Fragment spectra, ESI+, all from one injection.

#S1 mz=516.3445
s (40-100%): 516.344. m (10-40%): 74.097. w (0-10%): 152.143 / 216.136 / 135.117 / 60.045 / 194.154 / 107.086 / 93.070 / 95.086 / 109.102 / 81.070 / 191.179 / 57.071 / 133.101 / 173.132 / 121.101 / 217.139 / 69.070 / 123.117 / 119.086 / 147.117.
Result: Fragments with one fitting formula: 152.143 C10H18N+, 119.086 C9H11+, 109.102 C8H13+, 107.086 C8H11+, 95.086 C7H11+, 93.070 C7H9+, 81.070 C6H9+. No formula scored well. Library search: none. RT 621 s.

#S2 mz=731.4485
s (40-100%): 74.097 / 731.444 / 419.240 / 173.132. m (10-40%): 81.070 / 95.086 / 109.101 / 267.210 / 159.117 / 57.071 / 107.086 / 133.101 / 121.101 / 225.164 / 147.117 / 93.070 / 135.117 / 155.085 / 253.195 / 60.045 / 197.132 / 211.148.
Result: Fragments with one fitting formula: 155.085 C12H11+, 109.101 C8H13+, 107.086 C8H11+, 95.086 C7H11+, 93.070 C7H9+, 81.070 C6H9+. No formula scored well. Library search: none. RT 621 s.

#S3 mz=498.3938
s (40-100%): 60.045 [C2H6NO+] / 74.097 [C4H12N+] / 135.117 / 109.101 [C8H13+]. m (10-40%): 95.086 [C7H11+] / 191.179 [C14H23+] / 81.070 [C6H9+] / 133.101 / 173.132 / 107.086 [C8H11+] / 121.101 / 123.117 / 147.117 / 149.132 / 93.070 [C7H9+] / 69.070 [C5H9+] / 119.086 [C9H11+] / 161.132 / 57.071 [C4H9+] / 137.133 [C10H17+] / 159.117 / 187.148 [C14H19+].
Result: Ion formula probably C32H52NO3+. Likely class: Prenol lipids. RT 622 s.

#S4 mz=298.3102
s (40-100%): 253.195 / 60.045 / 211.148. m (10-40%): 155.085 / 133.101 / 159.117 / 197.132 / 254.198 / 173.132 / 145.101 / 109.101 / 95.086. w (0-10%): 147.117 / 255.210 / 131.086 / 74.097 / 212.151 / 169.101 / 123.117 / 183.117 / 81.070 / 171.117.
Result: The ion is C19H40NO+. A better scan would help confirm this. RT 623 s.

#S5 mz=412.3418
s (40-100%): 104.071 / 69.070 [C5H9+]. m (10-40%): 83.086 [C6H11+] / 97.101 [C7H13+] / 57.071 [C4H9+] / 109.065 [C7H9O+] / 81.070 [C6H9+] / 95.086 [C7H11+] / 97.065 [C6H9O+] / 71.086 [C5H11+] / 109.101 [C8H13+] / 55.055 [C4H7+] / 60.045 / 111.117 [C8H15+] / 136.062 / 102.055 / 135.117 / 107.086 [C8H11+] / 121.101 / 85.102 [C6H13+] / 93.070 [C7H9+]. w (0-10%): 133.101.
Result: Ion formula probably C24H46NO4+. RT 624 s.

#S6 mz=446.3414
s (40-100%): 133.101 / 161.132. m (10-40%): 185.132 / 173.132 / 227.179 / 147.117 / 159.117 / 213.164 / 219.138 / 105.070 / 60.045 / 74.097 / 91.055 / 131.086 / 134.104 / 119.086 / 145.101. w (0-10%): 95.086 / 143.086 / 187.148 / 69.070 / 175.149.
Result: Candidate ion formulas, none certain: C31H44NO+ (88% of fragment height). If C31H44NO+: fragment formulas: 227.179 C17H23+, 213.164 C16H21+, 187.148 C14H19+, 175.149 C13H19+, 143.086 C11H11+, 119.086 C9H11+, 105.070 C8H9+, 95.086 C7H11+, 91.055 C7H7+, 74.097 C4H12N+, 69.070 C5H9+, 60.045 C2H6NO+. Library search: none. RT 624 s.

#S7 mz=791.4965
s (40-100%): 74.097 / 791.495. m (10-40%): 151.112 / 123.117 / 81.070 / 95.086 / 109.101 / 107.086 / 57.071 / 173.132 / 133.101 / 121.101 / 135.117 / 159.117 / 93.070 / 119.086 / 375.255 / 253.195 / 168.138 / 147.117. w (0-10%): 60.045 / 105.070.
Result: Fragments with one fitting formula: 168.138 C10H18NO+, 151.112 C10H15O+, 119.086 C9H11+, 109.101 C8H13+, 107.086 C8H11+, 105.070 C8H9+, 95.086 C7H11+, 93.070 C7H9+, 81.070 C6H9+, 74.097 C4H12N+. No formula scored well. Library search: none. RT 625 s.

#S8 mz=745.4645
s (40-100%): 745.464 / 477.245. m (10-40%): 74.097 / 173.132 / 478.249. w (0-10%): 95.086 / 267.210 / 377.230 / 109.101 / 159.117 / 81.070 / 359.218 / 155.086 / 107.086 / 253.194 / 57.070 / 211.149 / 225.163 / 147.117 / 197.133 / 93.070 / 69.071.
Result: Fragments with one fitting formula: 155.086 C12H11+, 109.101 C8H13+, 107.086 C8H11+, 95.086 C7H11+, 93.070 C7H9+, 81.070 C6H9+. No formula scored well. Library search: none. RT 625 s.

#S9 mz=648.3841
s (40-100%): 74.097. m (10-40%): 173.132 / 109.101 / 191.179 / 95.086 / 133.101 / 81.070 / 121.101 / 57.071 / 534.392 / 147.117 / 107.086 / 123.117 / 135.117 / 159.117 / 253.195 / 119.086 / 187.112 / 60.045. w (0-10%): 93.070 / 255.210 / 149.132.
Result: Fragments with one fitting formula: 119.086 C9H11+, 109.101 C8H13+, 107.086 C8H11+, 95.086 C7H11+, 93.070 C7H9+, 81.070 C6H9+. No formula scored well. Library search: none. RT 625 s.

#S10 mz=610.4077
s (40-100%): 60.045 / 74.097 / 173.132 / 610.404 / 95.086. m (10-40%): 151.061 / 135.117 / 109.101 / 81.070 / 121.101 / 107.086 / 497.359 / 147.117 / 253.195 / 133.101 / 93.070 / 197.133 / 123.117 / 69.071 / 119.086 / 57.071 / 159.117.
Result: Fragments with one fitting formula: 151.061 C6H7N4O+, 119.086 C9H11+, 109.101 C8H13+, 107.086 C8H11+, 95.086 C7H11+, 93.070 C7H9+, 81.070 C6H9+. No formula scored well. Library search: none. RT 625 s.

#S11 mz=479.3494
s (40-100%): 479.350 [C30H48NaO3+ precursor]. m (10-40%): 74.097 / 95.086 [C7H11+] / 60.045 / 81.070 [C6H9+]. w (0-10%): 109.101 [C8H13+] / 191.179 [C14H23+] / 133.101 / 135.117 / 69.071 [C5H9+] / 107.086 [C8H11+] / 121.101 / 83.086 [C6H11+] / 123.117 / 57.071 [C4H9+] / 93.070 [C7H9+] / 161.133 / 147.117 / 97.102 [C7H13+] / 149.132 / 163.148 [C12H19+] / 119.086 [C9H11+].
Result: The ion is C30H48NaO3+. Another ion of the same compound would help confirm this. RT 627 s.

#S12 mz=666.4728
s (40-100%): 74.097 [C4H12N+]. m (10-40%): 81.070 [C6H9+] / 95.086 [C7H11+] / 93.070 [C7H9+] / 67.055 [C5H7+] / 173.132 / 107.086 [C8H11+] / 105.070 [C8H9+] / 91.055 [C7H7+] / 145.101 / 119.086 [C9H11+] / 154.123 [C9H16NO+] / 159.117 / 109.101 [C8H13+] / 133.101 / 79.055 [C6H7+] / 131.086 / 69.070 [C5H9+] / 135.117 / 147.117 / 121.101 / 55.055 [C4H7+].
Result: Ion formula probably C41H64NO6+. RT 627 s.

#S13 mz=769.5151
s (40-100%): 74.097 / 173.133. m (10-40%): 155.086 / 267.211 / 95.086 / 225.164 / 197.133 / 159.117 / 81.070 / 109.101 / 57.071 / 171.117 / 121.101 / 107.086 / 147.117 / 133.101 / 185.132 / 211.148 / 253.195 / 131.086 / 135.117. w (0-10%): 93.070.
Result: Fragments with one fitting formula: 155.086 C12H11+, 109.101 C8H13+, 107.086 C8H11+, 95.086 C7H11+, 93.070 C7H9+. No formula scored well. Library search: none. RT 627 s.

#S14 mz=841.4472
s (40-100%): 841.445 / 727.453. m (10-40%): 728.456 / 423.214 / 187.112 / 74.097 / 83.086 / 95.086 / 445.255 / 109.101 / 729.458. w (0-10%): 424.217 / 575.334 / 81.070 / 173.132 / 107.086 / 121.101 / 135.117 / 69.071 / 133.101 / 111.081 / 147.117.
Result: Fragments with one fitting formula: 111.081 C7H11O+, 109.101 C8H13+, 107.086 C8H11+, 95.086 C7H11+, 83.086 C6H11+, 74.097 C4H12N+. No formula scored well. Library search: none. RT 628 s.

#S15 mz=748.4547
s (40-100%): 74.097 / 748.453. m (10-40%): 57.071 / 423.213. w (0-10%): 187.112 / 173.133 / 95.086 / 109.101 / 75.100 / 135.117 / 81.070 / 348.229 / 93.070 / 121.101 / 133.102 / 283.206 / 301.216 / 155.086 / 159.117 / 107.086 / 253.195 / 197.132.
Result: Fragments with one fitting formula: 109.101 C8H13+, 95.086 C7H11+. No formula scored well. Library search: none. RT 629 s.

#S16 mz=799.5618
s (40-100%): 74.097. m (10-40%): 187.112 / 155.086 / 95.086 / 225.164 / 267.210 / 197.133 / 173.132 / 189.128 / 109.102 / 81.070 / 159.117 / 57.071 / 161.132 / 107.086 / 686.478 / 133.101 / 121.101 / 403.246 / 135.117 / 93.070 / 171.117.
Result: Fragments with one fitting formula: 155.086 C12H11+, 109.102 C8H13+, 107.086 C8H11+, 95.086 C7H11+, 93.070 C7H9+, 81.070 C6H9+. No formula scored well. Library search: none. RT 629 s.

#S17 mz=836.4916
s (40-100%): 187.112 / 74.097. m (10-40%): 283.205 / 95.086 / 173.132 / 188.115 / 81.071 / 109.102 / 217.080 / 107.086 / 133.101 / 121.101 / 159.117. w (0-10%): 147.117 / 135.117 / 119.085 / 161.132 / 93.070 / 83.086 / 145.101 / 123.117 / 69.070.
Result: Fragments with one fitting formula: 119.085 C9H11+, 109.102 C8H13+, 107.086 C8H11+, 93.070 C7H9+, 83.086 C6H11+, 74.097 C4H12N+. No formula scored well. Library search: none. RT 630 s.

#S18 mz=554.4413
s (40-100%): 74.097 [C4H12N+] / 95.086 [C7H11+]. m (10-40%): 251.201 [C16H27O2+] / 109.101 [C8H13+] / 81.070 [C6H9+] / 121.101 / 135.117 / 233.190 [C16H25O+] / 133.101 / 93.070 [C7H9+] / 67.055 [C5H7+] / 173.132 / 107.086 [C8H11+] / 123.117 / 69.070 [C5H9+] / 83.086 [C6H11+] / 57.071 [C4H9+] / 191.179 [C14H23+] / 149.132 / 145.101 / 159.117. w (0-10%): 215.180 [C16H23+].
Result: Ion formula probably C32H60NO6+. RT 630 s.

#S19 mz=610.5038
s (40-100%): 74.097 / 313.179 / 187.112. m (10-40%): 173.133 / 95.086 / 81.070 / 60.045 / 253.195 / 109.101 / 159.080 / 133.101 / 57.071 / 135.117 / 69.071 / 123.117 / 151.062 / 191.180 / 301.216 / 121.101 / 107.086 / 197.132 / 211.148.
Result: Fragments with one fitting formula: 151.062 C6H7N4O+, 109.101 C8H13+, 107.086 C8H11+, 95.086 C7H11+. No formula scored well. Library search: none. RT 630 s.

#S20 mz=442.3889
s (40-100%): 104.071 [C4H10NO2+] / 95.086 [C7H11+] / 69.070 [C5H9+] / 109.101 [C8H13+] / 81.070 [C6H9+] / 191.180 [C14H23+] / 57.071 [C4H9+] / 83.086 [C6H11+] / 97.102 [C7H13+] / 135.117 / 133.101. m (10-40%): 97.065 [C6H9O+] / 107.086 [C8H11+] / 109.065 [C7H9O+] / 121.101 / 159.117 / 93.070 [C7H9+] / 147.117 / 149.132 / 123.117 / 71.086 [C5H11+] / 74.097 [C4H12N+].
Result: Ion formula probably C26H52NO4+. Another ion of the same compound would help confirm this. RT 630 s.

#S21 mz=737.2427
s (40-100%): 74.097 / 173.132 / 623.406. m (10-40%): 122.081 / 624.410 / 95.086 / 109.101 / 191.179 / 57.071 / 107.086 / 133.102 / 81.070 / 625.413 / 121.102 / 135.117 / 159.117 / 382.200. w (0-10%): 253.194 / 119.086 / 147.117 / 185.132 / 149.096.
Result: Fragments with one fitting formula: 149.096 C10H13O+, 122.081 C4H12NO3+, 119.086 C9H11+, 109.101 C8H13+, 107.086 C8H11+, 95.086 C7H11+. No formula scored well. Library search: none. RT 631 s.

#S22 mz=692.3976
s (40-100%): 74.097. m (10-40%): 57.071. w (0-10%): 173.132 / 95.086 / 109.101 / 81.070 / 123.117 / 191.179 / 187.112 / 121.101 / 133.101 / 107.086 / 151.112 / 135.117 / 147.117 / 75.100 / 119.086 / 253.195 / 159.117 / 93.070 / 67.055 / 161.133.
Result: Fragments with one fitting formula: 151.112 C10H15O+, 109.101 C8H13+, 107.086 C8H11+, 95.086 C7H11+, 81.070 C6H9+, 74.097 C4H12N+. No formula scored well. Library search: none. RT 631 s.

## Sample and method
Source given for the study: environmental samples
Instrument: Q Exactive HF
Preparation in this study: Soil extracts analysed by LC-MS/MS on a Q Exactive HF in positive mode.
Setting: forest
Method: positive mode LC-MS/MS, Q Exactive HF
Material: forest soil
Data set: Tuebingen Forest Soil Meta-Metabolome
